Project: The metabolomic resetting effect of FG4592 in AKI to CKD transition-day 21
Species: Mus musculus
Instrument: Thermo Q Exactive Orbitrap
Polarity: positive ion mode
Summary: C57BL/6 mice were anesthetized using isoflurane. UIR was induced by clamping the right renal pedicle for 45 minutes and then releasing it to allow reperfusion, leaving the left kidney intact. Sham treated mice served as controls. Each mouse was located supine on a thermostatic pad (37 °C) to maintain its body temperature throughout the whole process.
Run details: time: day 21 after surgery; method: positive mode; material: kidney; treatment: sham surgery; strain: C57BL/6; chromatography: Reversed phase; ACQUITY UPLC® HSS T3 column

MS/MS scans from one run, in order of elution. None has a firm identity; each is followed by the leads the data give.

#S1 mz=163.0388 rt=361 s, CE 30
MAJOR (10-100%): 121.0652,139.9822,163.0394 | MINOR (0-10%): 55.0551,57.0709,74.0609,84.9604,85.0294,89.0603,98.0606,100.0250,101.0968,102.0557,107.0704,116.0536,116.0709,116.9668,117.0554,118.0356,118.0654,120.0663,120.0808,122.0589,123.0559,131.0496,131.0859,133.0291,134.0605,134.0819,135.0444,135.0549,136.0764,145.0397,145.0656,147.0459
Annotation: By mass alone: 116.0709 C5H10NO2+, 102.0557 C4H8NO2+, 98.0606 C5H8NO+, 89.0603 C4H9O2+. No formula scored well. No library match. The spectrum may be mixed.

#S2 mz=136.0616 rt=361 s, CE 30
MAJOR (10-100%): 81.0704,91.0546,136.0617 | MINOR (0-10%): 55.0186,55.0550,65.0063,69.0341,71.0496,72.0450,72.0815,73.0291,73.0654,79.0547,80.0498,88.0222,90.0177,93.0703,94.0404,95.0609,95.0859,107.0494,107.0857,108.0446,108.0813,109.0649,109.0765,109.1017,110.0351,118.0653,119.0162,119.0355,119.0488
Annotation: Best ion formula, uncertain: C5H6N5+. The spectrum may be mixed.

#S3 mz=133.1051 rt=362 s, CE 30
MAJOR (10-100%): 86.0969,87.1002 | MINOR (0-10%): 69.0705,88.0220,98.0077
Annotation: [M+H]+ of C6H13NO2; a weak lead is Isoleucine, CCC(C)C(N)C(=O)O or something close to it. What was isolated is the M+1 isotope of that ion. The spectrum may be mixed.

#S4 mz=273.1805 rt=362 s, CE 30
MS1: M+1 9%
MAJOR (10-100%): 60.0816 [C3H10N+],113.0601 [C6H9O2+],156.0421 [C7H8O4+•],210.1358 [C11H18N2O2+•],214.1074 [C10H16NO4+ loss of C3H9N],273.1808 [C13H25N2O4+ precursor] | MINOR (0-10%): 58.0658,70.0658,84.0816,85.0290 [C4H5O2+],86.0968,102.0554,116.0707,123.1044,134.0962,136.1122 [C9H14N+],144.1019,164.1314,172.1211,173.1291,214.0867,215.0920,215.1113,227.1208,255.1128
Annotation: Best ion formula, uncertain: C13H25N2O4+.

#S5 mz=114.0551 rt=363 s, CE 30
MAJOR (10-100%): 59.0499 [C3H7O+ loss of C2HNO],68.0502 [C4H6N+ loss of CH2O2],69.0706,70.0294 [C3H4NO+ loss of C2H4O],70.0658 [C4H8N+ loss of CO2],71.0296,72.0450 [C3H6NO+ loss of C2H2O],72.0814,72.9377,86.0606 [C4H8NO+ loss of CO],87.0446 [C4H7O2+ loss of HCN],90.9481,91.0578,96.0084,96.0448 [C5H6NO+ loss of H2O],114.0552 [C5H8NO2+ precursor] | MINOR (0-10%): 55.0186 [C3H3O+ loss of C2H5NO],55.0551 [C4H7+ loss of CHNO2],58.0659 [C3H8N+ loss of C2O2],67.0549,69.0342 [C4H5O+ loss of CH3NO],71.0861,73.0404,73.0474,73.0655,74.0606,79.0548,80.0349,86.0718,95.0244,96.0812,97.0117,97.0286 [C5H5O2+ loss of NH3],97.0652,98.0241 [C4H4NO2+ loss of CH4],108.9587
Annotation: C5H8NO2+; most likely C5H7NO2 as [M+H]+. No structure assigned. The spectrum may be mixed.

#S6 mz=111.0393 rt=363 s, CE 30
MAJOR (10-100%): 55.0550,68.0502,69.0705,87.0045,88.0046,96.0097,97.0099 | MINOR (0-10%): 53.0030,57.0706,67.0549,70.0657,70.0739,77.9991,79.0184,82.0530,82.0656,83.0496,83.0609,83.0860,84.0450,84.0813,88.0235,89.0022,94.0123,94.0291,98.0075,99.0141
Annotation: No formula scored well. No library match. The spectrum may be mixed.

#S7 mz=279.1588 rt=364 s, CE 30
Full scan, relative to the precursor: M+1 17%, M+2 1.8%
MAJOR (10-100%): 57.0707 [C4H9+],149.0233 [C8H5O3+] | MINOR (0-10%): 150.0267,167.0340
Annotation: [M+H]+ of C16H22O4; a weak lead is Dibutyl phthalate, CCCCOC(=O)c1ccccc1C(=O)OCCCC or something close to it.
Chance of each structure for C16H22O4 [M+H]+: 0.55 Dibutyl phthalate, CCCCOC(=O)c1ccccc1C(=O)OCCCC; 0.11 Diisobutyl phthalate, CC(C)COC(=O)c1ccccc1C(=O)OCC(C)C; 0.34 none of these

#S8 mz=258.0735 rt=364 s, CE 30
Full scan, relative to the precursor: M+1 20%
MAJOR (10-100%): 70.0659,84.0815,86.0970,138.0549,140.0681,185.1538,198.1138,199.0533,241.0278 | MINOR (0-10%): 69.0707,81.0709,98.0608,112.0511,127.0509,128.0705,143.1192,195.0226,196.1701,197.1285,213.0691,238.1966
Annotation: Composition C9H17KNO5+; not identified further. Another ion of the same compound would help confirm this. Some main peaks are unassigned, so the spectrum may be mixed.

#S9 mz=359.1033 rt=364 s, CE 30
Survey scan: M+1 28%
MAJOR (10-100%): 140.0681,243.1162,261.1266 [C11H21N2O3S+ (piece *CC(C)(C)C(O)C(=O)NCCC(=O)NCCS)] | MINOR (0-10%): 70.0659,88.0219 [C3H6NS+],99.0556,132.0477,142.0864,159.0587 [C6H11N2OS+],175.0535 [C6H11N2O2S+ (piece *C(=O)NCCC(=O)NCCS)],184.0969 [C9H14NO3+],262.1303
Annotation: Likely Phosphopantetheine, CC(C)(COP(=O)(O)O)C(O)C(=O)NCCC(=O)NCCS (C11H23N2O7PS, [M+H]+).
Chance of each structure for C11H23N2O7PS [M+H]+: 0.77 Phosphopantetheine, CC(C)(COP(=O)(O)O)C(O)C(=O)NCCC(=O)NCCS; 0.23 none of these

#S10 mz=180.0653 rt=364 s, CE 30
MAJOR (10-100%): 56.9656,81.0704 [C6H9+ loss of C3HNO3],84.0812,97.9920,105.0339 [C7H5O+ loss of C2H5NO2],108.0447 [C6H6NO+ loss of C3H4O2],111.9686,116.0024,116.9726,121.0654 [C8H9O+ loss of CHNO2],129.9789,134.0600 [C8H8NO+ loss of CH2O2],134.0970,137.0599 [C8H9O2+ loss of HNCO],149.0300,152.0707 [C8H10NO2+ loss of CO],155.9748,157.9736,158.0361,162.0558 [C9H8NO2+ loss of H2O],162.0920,163.0871,180.0651 [C9H10NO3+ precursor] | MINOR (0-10%): 55.0188 [C3H3O+],70.0661,91.0548 [C7H7+ loss of C2H3NO3],93.0706 [C7H9+ loss of C2HNO3],95.0499 [C6H7O+ loss of C3H3NO2],106.0654 [C7H8N+ loss of C2H2O3],113.9641,124.0763 [C7H10NO+ loss of C2O2],125.0604 [C7H9O2+ loss of C2HNO],138.0551 [C7H8NO2+ loss of C2H2O],147.0445,156.9760,163.0749
Annotation: C9H10NO3+; most likely C9H9NO3 as [M+H]+. No structure assigned. The spectrum may be mixed.
Chance of each structure for C9H9NO3 [M+H]+: 0.10 Hippuric acid, O=C(O)CNC(=O)c1ccccc1; 0.10 CC1C(=O)OCc2ccc(C=O)n21; 0.04 N-(3,4-dihydroxyphenyl)prop-2-enamide, C=CC(=O)Nc1ccc(O)c(O)c1; 0.76 none of these

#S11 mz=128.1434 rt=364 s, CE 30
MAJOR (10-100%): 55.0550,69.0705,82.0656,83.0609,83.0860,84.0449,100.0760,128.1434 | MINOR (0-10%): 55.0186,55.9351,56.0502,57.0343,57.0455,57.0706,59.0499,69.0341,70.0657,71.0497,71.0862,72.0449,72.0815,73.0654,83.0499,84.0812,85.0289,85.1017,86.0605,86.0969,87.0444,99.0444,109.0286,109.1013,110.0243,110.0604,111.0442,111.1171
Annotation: C8H18N+; most likely C8H17N as [M+H]+. No structure assigned. The spectrum may be mixed.

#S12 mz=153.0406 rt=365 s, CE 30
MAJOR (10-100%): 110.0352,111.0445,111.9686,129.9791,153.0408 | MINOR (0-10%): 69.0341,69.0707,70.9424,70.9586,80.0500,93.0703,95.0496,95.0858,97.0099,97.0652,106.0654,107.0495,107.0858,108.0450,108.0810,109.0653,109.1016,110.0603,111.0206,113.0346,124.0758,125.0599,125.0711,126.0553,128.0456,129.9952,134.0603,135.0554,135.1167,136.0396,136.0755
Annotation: Best ion formula, uncertain: C5H5N4O2+. This scan alone may not settle the call. The spectrum may be mixed.

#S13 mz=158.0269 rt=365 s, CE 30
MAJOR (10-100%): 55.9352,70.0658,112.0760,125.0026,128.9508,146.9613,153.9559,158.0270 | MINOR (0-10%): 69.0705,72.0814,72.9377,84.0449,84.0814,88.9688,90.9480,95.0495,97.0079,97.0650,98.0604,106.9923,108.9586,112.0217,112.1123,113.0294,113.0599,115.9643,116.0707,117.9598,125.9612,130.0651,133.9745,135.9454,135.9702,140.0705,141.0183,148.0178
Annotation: Best ion formula, uncertain: C6H8NO2S+. This scan alone may not settle the call. The spectrum may be mixed.

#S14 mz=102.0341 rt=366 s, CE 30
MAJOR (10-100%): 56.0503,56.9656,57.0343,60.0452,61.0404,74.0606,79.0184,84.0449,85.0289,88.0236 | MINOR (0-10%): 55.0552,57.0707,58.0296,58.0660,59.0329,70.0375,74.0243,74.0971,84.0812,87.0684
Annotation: No formula scored well. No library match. The spectrum may be mixed.

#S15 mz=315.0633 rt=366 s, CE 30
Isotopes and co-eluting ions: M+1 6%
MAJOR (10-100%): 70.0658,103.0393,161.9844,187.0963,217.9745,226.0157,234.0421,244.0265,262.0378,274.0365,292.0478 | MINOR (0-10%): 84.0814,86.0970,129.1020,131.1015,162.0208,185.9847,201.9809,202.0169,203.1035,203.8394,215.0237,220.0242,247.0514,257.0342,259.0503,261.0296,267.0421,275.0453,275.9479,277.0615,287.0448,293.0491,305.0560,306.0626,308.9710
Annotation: Reads as iron adduct ion (FeC11H19N2O5+).

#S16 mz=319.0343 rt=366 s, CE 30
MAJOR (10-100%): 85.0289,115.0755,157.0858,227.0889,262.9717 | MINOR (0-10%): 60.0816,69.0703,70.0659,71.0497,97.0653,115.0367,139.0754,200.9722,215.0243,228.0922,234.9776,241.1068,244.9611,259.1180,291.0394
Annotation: Mass differences fit C4H8 to 262.9717. By mass alone: 115.0755 C6H11O2+, 97.0653 C6H9O+, 85.0289 C4H5O2+, 71.0497 C4H7O+, 69.0703 C5H9+. No formula scored well. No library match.
